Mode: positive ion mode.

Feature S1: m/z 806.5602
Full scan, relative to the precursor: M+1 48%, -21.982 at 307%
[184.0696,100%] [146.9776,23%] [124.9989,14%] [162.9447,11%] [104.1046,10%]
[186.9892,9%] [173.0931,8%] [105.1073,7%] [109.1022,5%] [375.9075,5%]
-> Ion formula probably C46H81NO8P+. A better scan would help confirm this. tR 990 s. CE 62.

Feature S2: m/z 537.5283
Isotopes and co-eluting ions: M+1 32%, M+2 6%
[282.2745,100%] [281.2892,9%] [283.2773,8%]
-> Ion formula C34H69N2O2+; adduct and structure open. A better scan would help confirm this. Much of the strong signal is not assigned to this ion. tR 994 s. CE 41.

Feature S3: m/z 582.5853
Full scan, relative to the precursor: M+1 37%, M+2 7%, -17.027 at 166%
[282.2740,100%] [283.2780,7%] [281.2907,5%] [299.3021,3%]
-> Ion formula C36H76N3O2+; adduct and structure open. This ion alone may not settle the call. Much of the strong signal is not assigned to this ion. tR 995 s. CE 44.

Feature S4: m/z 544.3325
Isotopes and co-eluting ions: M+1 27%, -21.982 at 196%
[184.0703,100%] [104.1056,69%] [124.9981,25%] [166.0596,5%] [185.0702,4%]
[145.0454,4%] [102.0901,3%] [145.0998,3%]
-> Ion formula C28H51NO7P+; adduct and structure open. tR 998 s. CE 41.

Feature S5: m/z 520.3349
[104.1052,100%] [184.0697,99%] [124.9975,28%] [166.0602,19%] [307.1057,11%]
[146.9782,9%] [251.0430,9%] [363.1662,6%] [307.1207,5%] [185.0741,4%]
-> Ion formula C26H51NO7P+; adduct and structure open. A better scan would help confirm this. tR 1006 s. CE 39.

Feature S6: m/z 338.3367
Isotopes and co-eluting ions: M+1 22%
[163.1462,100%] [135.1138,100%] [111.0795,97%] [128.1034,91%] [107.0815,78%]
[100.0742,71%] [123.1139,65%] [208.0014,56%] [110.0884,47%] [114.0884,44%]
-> No annotation. tR 1006 s. CE 24.6.

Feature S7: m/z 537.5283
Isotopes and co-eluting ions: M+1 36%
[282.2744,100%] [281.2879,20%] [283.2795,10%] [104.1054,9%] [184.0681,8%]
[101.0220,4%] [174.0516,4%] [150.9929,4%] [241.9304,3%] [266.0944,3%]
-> Ion formula C34H69N2O2+; adduct and structure open. A better scan would help confirm this. Much of the strong signal is not assigned to this ion. tR 1007 s. CE 41.

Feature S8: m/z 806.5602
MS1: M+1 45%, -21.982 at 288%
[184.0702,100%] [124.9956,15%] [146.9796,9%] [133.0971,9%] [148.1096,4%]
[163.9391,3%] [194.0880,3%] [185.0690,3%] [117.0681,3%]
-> Ion formula C46H81NO8P+; adduct and structure open. A better scan would help confirm this. tR 1010 s. CE 62.

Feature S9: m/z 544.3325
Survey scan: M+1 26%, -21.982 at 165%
[184.0707,100%] [C9H12O4+•] [104.1057,87%] [C5H14NO+] [124.9975,17%] [166.0601,9%] [129.0530,4%]
-> Likely the lipid LPC 20:4 (C28H50NO7P, [M+H]+). (p = 0.88). tR 1021 s. CE 41.

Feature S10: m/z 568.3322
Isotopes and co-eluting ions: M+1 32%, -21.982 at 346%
[104.1049,100%] [184.0697,81%] [124.9982,26%] [146.9803,12%] [C2H5NaO4P+] [166.0590,6%]
[509.2519,6%] [214.8939,4%] [109.0963,3%] [284.0624,3%] [370.0804,3%]
-> Ion formula C28H52NNaO7P+; adduct and structure open. Likely class: Glycerophospholipids. This ion alone may not settle the call. (p = 0.98). tR 1021 s. CE 43.

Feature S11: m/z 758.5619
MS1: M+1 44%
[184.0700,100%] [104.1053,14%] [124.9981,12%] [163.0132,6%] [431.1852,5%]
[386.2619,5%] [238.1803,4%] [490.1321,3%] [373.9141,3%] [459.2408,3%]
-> Ion formula C42H81NO8P+; adduct and structure open. A better scan would help confirm this. tR 1022 s. CE 58.

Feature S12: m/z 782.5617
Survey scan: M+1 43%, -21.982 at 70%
[104.1061,100%] [C5H14NO+] [184.0713,79%] [C5H15NO4P+] [124.9987,20%] [C2H6O4P+] [201.1524,13%] [248.8767,10%]
[146.9801,10%] [562.8389,8%] [363.9446,7%] [375.1516,7%] [C17H28O7P+] [163.0067,5%]
-> Ion C44H81NO8P+, likely [M+H]+ of C44H80NO8P; structure open. Likely class: Glycerophospholipids. (p = 0.76). tR 1022 s. CE 60.

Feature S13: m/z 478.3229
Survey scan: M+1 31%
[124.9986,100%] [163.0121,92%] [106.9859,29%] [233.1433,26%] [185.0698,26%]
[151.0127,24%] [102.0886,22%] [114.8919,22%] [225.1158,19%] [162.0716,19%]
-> Ion formula probably C24H49NO6P+. This ion alone may not settle the call. tR 1026 s. CE 35.8.

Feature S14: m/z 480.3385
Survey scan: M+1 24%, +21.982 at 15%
[124.9988,100%] [C2H6O4P+] [184.0705,94%] [163.0129,93%] [104.1061,71%] [C5H14NO+] [166.0603,57%] [C9H10O3+•]
[261.0364,30%] [283.2604,21%] [C18H35O2+ (C6H16NO4P lost)] [185.0737,19%] [113.0589,18%] [C6H9O2+] [215.1285,16%] [C14H17NO+•]
-> Ion C24H51NO6P+, likely [M+H]+ of C24H50NO6P; structure open. (p = 0.94). tR 1027 s. CE 36.

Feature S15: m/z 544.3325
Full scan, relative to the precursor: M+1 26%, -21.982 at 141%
[104.1054,100%] [C5H14NO+] [184.0700,91%] [124.9989,18%] [C2H6O4P+] [146.9773,12%] [283.8123,7%]
[483.2329,6%] [249.9919,6%] [123.1133,6%] [188.8211,6%] [185.0737,6%]
-> Likely the lipid LPC 20:4 (C28H50NO7P, [M+H]+). A better scan would help confirm this. (p = 0.75). tR 1032 s. CE 41.

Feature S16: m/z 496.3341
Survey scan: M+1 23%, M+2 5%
[104.1055,100%] [C5H14NO+] [184.0698,79%] [124.9958,13%] [185.0736,10%] [240.2345,7%]
[105.1067,6%] [166.0591,5%] [196.9082,4%] [394.8307,4%]
-> Ion formula probably C24H51NO7P+. This ion alone may not settle the call. (p = 0.54). tR 1038 s. CE 37.

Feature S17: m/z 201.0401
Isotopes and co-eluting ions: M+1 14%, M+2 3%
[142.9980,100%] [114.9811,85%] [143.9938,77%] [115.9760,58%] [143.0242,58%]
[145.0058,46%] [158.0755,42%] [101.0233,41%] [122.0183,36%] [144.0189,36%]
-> By mass alone: 101.0233 C4H5O3+. tR 1039 s. CE 14.

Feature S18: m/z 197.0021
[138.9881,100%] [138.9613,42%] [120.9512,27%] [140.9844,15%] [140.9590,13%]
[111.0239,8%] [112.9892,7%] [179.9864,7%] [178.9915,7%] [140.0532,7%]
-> Reads as inorganic or metal-containing ion. A better scan would help confirm this. (p = 0.78). tR 1053 s. CE 13.3.

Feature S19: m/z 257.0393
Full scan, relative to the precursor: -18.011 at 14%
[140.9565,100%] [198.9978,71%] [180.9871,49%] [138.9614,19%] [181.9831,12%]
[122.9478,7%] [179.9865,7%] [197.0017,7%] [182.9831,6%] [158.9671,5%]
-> Ranked ion formulas (unconfirmed): C10H13N2O2S2+ (59% of fragment height); C7H14O8P+ (47% of fragment height). Assuming C10H13N2O2S2+: main product ions: 198.9978 C7H7N2OS2+, 180.9871 C7H5N2S2+, 158.9671 C4H3N2OS2+, 140.9565 C4HN2S2+. tR 1059 s. CE 18.1.

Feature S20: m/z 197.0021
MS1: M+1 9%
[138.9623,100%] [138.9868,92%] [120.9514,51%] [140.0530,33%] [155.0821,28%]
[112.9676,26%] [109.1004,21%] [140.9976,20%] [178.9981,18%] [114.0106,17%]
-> No confident match or formula. tR 1065 s. CE 13.3.

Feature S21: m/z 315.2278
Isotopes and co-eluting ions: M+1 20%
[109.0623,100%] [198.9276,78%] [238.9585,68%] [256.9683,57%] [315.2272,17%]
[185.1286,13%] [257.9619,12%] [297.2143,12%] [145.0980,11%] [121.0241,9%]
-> No annotation. tR 1087 s. CE 23.

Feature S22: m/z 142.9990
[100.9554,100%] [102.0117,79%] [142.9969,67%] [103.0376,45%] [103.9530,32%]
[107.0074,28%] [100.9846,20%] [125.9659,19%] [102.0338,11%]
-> Reads as inorganic or metal-containing ion. A better scan would help confirm this. (p = 0.78). tR 1107 s. CE 9.

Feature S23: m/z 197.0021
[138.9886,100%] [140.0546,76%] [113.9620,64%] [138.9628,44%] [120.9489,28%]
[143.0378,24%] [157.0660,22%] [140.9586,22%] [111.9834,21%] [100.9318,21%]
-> Unknown. tR 1108 s. CE 13.3.

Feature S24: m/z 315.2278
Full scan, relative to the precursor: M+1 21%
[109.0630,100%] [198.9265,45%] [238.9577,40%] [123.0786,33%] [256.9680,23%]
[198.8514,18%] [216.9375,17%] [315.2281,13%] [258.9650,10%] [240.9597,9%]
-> Unassigned. tR 1114 s. CE 23.

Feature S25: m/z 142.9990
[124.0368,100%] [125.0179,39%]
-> Reads as inorganic or metal-containing ion. A better scan would help confirm this. (p = 0.68). tR 1119 s. CE 9.

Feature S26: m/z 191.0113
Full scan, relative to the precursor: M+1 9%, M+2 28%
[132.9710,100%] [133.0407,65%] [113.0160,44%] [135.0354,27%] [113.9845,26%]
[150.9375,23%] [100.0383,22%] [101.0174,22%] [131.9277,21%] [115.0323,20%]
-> By mass alone: 100.0383 C4H6NO2+. tR 1126 s. CE 13.

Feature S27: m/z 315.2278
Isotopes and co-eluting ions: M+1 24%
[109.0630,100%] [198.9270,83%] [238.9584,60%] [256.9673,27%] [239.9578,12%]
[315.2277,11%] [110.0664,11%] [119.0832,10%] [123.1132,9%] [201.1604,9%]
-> Not annotated. tR 1127 s. CE 23.

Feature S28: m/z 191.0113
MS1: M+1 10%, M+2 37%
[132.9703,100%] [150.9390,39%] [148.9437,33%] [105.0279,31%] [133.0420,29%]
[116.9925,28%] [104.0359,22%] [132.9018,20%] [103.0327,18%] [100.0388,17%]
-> By mass alone: 100.0388 C4H6NO2+. tR 1140 s. CE 13.

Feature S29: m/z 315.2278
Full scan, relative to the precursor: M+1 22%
[109.0633,100%] [C7H9O+] [198.9278,41%] [238.9561,28%] [256.9687,21%] [109.0998,15%] [C8H13+]
[139.1091,9%] [183.1126,8%] [239.1757,6%] [159.1140,6%] [123.0785,6%] [C8H11O+ (C13H20O lost)]
-> Likely progesterone, CC(=O)C1CCC2C3CCC4=CC(=O)CCC4(C)C3CCC12C (C21H30O2, [M+H]+). Likely class: Steroids and steroid derivatives. (p = 0.79). tR 1150 s. CE 23.
Chance of each structure for C21H30O2 [M+H]+: progesterone, CC(=O)C1CCC2C3CCC4=CC(=O)CCC4(C)C3CCC12C 0.79; none of these 0.21

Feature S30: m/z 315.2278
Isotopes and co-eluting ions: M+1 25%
[109.0632,100%] [C7H9O+] [198.9264,29%] [256.9678,17%] [123.0795,14%] [C8H11O+ (C13H20O lost)] [238.9584,12%]
[315.2271,9%] [C21H31O2+ precursor] [240.9563,7%] [117.0712,7%] [239.9525,6%] [258.9593,5%]
-> Likely progesterone, CC(=O)C1CCC2C3CCC4=CC(=O)CCC4(C)C3CCC12C (C21H30O2, [M+H]+). Likely class: Steroids and steroid derivatives. (p = 0.79). tR 1161 s. CE 23.
Chance of each structure for C21H30O2 [M+H]+: progesterone, CC(=O)C1CCC2C3CCC4=CC(=O)CCC4(C)C3CCC12C 0.79; none of these 0.21

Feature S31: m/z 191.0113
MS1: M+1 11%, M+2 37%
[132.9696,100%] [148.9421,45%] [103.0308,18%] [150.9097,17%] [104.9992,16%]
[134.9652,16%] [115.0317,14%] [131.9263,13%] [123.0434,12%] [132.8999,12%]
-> By mass alone: 123.0434 C7H7O2+. tR 1162 s. CE 13.

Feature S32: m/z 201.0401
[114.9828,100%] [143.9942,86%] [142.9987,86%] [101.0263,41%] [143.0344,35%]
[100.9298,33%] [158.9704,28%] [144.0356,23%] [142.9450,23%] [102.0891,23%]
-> No annotation. tR 1184 s. CE 14.

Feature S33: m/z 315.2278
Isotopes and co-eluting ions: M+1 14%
[109.0633,100%] [C7H9O+] [198.9266,36%] [238.9599,24%] [123.0786,24%] [C8H11O+ (C13H20O lost)] [315.2260,17%] [C21H31O2+ precursor]
[256.9664,10%] [121.0986,9%] [200.9204,8%] [239.9548,8%] [161.1276,7%]
-> Likely progesterone, CC(=O)C1CCC2C3CCC4=CC(=O)CCC4(C)C3CCC12C (C21H30O2, [M+H]+). (p = 0.77). tR 1231 s. CE 23.
Chance of each structure for C21H30O2 [M+H]+: progesterone, CC(=O)C1CCC2C3CCC4=CC(=O)CCC4(C)C3CCC12C 0.77; none of these 0.23

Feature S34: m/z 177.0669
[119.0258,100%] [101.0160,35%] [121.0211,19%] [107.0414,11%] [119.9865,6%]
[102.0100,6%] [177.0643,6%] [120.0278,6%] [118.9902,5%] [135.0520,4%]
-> Ranked ion formulas (unconfirmed): C6H13N2O2S+ (40% of fragment height). tR 1241 s. CE 11.7.

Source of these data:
Organism: Homo sapiens
Mass spectrometer: Agilent 6550 QTOF
Clinical group: unexplained infertility
Method: RPLC positive mode
Material: follicular fluid
This injection: sample source: Follicular fluid; fertility status: UI
Study: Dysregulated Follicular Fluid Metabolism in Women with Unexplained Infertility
